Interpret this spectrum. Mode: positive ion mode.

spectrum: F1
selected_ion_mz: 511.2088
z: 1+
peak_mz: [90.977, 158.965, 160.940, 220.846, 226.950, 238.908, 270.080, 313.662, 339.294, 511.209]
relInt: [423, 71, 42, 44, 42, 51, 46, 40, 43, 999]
Tentative composition C30H32NaO6+. A better scan would help confirm this. It comes off at 7.4 min.
